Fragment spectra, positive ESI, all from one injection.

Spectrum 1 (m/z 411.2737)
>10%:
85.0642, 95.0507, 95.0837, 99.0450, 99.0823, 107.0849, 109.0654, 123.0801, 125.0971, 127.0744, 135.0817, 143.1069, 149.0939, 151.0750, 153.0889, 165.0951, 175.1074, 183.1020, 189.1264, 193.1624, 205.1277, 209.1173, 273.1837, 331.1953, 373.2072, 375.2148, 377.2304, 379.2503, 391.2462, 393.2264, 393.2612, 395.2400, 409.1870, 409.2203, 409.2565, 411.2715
Tentative composition C23H39O6+. Eluted at 4.4 min.

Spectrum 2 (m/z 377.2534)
>10%:
97.1014 [C7H13+], 99.0443 [C5H7O2+], 99.0812 [C6H11O+], 107.0879, 125.0968 [C8H13O+], 141.0927, 143.1054, 153.0923, 173.1337, 217.1447 [C11H21O4+], 218.1482, 341.1998, 341.2316 [C19H33O5+ loss of 2 H2O], 343.2267, 359.2433 [C19H35O6+ loss of H2O], 360.2467, 375.2168
<10%:
111.0810 [C7H11O+], 115.0775, 183.1032, 189.1298, 203.0700, 210.1267, 219.1339, 227.0635, 267.1882, 293.1367, 325.2091, 339.1815, 342.2652, 357.2303, 361.1596, 361.1945, 361.2411, 368.2007, 375.1841
Tentative composition C19H37O7+. Eluted at 4.3 min.

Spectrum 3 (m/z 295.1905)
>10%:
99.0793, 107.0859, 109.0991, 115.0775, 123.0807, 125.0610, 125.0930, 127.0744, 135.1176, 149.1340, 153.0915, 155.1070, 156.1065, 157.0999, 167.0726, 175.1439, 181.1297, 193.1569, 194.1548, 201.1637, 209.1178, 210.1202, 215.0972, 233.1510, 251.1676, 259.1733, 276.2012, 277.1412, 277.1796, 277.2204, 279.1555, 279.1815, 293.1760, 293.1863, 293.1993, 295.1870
Mass differences fit H2O to 277.1796. Small ions: 155.1070 C9H15O2+, 135.1176 C10H15+, 107.0859 C8H11+. Eluted at 4.3 min.

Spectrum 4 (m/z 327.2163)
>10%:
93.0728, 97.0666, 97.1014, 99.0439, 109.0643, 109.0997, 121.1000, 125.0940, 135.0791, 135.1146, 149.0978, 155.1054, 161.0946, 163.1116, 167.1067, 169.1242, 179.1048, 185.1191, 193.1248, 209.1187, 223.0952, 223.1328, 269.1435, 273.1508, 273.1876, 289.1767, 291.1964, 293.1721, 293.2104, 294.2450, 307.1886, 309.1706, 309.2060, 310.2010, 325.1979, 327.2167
Composition C18H31O5+; not identified further. A better scan would help confirm this. Eluted at 4.3 min.

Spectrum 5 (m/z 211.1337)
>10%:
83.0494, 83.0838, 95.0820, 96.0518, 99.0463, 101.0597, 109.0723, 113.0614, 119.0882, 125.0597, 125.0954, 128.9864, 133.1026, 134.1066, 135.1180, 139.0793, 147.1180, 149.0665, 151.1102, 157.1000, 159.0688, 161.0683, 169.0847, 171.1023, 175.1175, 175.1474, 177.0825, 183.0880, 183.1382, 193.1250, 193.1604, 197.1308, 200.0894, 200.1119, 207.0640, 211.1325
Composition C12H19O3+; not identified further. A better scan would help confirm this. Much of the strong signal is not assigned to this ion. Eluted at 4.3 min.

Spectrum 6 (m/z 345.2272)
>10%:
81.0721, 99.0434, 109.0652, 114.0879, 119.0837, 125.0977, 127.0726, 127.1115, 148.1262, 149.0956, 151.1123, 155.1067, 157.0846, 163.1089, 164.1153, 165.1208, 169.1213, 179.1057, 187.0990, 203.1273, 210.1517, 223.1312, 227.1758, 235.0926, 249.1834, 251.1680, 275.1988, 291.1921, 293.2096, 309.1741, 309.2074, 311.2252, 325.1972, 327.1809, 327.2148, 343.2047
Likely formula C18H32O6 ([M+H]+, ion C18H33O6+). Eluted at 4.3 min.

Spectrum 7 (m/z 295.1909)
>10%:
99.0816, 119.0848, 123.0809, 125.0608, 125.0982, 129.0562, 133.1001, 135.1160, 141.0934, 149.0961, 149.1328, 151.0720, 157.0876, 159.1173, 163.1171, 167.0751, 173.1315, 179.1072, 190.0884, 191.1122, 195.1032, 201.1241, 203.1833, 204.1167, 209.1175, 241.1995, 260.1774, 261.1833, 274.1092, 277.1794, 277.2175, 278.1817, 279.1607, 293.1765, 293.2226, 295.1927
Composition C17H27O4+; not identified further. Eluted at 4.3 min.

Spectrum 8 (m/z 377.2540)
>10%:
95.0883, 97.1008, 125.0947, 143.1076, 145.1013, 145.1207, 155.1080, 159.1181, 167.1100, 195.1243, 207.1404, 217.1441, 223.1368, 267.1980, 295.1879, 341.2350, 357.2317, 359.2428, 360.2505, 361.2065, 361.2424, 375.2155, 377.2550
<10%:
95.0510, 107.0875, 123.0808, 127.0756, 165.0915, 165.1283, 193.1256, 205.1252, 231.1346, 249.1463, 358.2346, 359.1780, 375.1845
Composition C19H37O7+; not identified further. A better scan would help confirm this. Eluted at 4.4 min.

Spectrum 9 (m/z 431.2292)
>10%:
95.0859 [C7H11+], 99.0437 [C5H7O2+], 105.0700 [C8H9+], 109.0675, 123.0795 [C8H11O+], 125.0964 [C8H13O+], 135.0822, 141.0913 [C8H13O2+], 171.1029, 187.0950, 189.1130 [C9H17O4+], 211.1344, 227.1290 [C12H19O4+], 228.1373, 243.1224 [C12H19O5+], 245.1376 [C12H21O5+], 246.1438, 247.1387, 359.2567, 377.2724, 395.2447, 395.2798, 411.2751, 413.2193 [C21H33O8+ loss of H2O], 413.2610, 414.2232, 429.2305
<10%:
127.1110 [C8H15O+], 151.1130, 155.1063 [C9H15O2+], 167.1079, 169.0820, 183.1031, 205.1224 [C13H17O2+], 295.1977, 397.2442
Likely formula C21H34O9 ([M+H]+, ion C21H35O9+). Eluted at 4.4 min.

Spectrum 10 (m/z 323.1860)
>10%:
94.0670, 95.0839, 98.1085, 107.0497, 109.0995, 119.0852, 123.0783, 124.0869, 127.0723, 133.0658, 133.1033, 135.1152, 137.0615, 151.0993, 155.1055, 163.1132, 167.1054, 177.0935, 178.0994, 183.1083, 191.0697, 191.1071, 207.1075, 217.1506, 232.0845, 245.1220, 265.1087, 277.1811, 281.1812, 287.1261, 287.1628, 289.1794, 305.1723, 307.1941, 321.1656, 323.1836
Tentative composition C18H27O5+. Much of the strong signal is not assigned to this ion. Eluted at 4.3 min.

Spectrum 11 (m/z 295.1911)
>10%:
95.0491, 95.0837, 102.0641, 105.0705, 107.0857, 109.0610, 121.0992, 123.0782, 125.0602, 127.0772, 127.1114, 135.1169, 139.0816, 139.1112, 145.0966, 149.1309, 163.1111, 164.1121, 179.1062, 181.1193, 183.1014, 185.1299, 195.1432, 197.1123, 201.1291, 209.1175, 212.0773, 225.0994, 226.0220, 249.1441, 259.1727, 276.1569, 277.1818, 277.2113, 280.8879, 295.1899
Composition C17H27O4+; not identified further. Eluted at 4.3 min.

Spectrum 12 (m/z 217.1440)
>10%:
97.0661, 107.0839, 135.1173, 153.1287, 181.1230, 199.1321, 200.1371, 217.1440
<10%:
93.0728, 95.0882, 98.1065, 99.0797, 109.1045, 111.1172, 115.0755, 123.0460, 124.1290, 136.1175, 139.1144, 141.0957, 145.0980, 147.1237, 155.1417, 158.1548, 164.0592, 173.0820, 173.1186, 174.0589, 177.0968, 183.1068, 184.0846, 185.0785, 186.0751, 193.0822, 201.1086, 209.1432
Composition C11H21O4+; not identified further. Eluted at 4.3 min.

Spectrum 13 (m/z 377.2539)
>10%:
97.1017 [C7H13+], 125.0968 [C8H13O+], 143.1051, 217.1440 [C11H21O4+], 359.2447 [C19H35O6+ loss of H2O], 360.2486, 361.2371
<10%:
93.0696 [C7H9+], 95.0878, 97.0658 [C6H9O+], 107.0861 [C8H11+], 121.0706, 133.0880, 137.0957 [C9H13O+], 137.1331 [C10H17+], 161.1295, 163.1118 [C11H15O+], 167.1077 [C10H15O2+], 169.1216 [C10H17O2+], 173.1376, 175.1084, 179.1028, 183.1000, 187.1013, 189.1243, 195.1233 [C8H19O5+], 197.1196, 199.1364, 209.1184, 249.1429, 267.1953 [C16H27O3+], 295.1887 [C17H27O4+ loss of C2H10O3], 327.1000, 341.2238, 358.2268, 375.1786
Tentative composition C19H37O7+. Eluted at 4.3 min.

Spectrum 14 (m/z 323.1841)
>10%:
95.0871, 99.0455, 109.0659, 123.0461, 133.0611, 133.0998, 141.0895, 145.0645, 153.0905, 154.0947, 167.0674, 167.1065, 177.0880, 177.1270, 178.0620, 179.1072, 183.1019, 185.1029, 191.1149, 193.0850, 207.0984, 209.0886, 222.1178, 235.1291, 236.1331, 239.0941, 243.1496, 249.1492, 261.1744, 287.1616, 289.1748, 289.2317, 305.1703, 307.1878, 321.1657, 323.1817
Mass differences fit 2 H2O to 287.1616, C6H10O4 to 177.1270. Eluted at 4.4 min.

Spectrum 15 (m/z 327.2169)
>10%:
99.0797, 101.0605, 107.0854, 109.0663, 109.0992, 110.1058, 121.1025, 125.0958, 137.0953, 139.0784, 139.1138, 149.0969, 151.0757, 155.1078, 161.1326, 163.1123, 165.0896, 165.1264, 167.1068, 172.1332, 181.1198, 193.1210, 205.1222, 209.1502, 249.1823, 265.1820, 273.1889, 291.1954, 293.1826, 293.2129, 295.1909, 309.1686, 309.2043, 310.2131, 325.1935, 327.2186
Composition C18H31O5+; not identified further. Eluted at 4.3 min.

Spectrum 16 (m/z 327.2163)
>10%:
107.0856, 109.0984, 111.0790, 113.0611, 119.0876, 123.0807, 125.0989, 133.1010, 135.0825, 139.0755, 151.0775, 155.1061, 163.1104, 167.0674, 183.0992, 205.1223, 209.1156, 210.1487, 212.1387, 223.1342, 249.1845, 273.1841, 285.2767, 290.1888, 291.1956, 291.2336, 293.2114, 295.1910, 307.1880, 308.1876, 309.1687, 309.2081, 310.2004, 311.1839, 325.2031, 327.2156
Composition C18H31O5+; not identified further. Eluted at 4.3 min.

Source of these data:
Listed for the study as a whole: Homo sapiens, environmental samples
Instrument: maXis
Preparation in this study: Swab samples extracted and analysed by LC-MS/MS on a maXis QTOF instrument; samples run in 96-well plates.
Material: house wall surface
Study: Amazon skin and environmental samples
